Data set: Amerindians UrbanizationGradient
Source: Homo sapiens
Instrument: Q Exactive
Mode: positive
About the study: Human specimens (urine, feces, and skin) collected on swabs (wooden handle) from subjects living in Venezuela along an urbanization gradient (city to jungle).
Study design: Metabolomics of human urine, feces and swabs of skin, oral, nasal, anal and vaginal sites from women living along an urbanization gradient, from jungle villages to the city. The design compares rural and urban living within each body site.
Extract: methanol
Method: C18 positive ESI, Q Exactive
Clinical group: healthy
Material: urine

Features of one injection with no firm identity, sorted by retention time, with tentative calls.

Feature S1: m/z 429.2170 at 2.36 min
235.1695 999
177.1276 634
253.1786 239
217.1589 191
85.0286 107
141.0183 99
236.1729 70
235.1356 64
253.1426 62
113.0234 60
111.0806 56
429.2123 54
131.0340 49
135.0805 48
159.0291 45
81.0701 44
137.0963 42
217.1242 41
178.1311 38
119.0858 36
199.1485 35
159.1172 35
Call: Low-mass fragments fit 113.0234 C5H5O3+, 85.0286 C4H5O2+.

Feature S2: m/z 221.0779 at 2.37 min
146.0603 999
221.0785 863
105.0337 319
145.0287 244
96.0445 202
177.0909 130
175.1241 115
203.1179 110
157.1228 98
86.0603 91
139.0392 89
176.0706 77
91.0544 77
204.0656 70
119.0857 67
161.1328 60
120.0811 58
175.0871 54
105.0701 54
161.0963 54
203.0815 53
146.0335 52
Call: Tentative composition C10H14NaO4+. This ion alone may not settle the call.

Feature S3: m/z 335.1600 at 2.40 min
85.0286 999 C4H5O2+
335.1606 641 precursor
125.0235 604 C6H5O3+
209.0447 472 C10H9O5+
192.0657 313 C10H10NO3+
142.1229 281 C8H16NO+
176.1072 258 C11H14NO+
276.0866 230 C14H14NO5+ (C3H9N lost)
60.0813 136 C3H10N+
130.0653 96 C9H8N+
227.0553 95
144.1022 71 C7H14NO2+
81.0702 46 C6H9+
125.0963 46 C8H13O+
130.0504 45 C5H8NO3+
95.0856 37
158.0966 33
86.0966 33
Call: Ion C17H23N2O5+, likely [M+H]+ of C17H22N2O5; structure open.
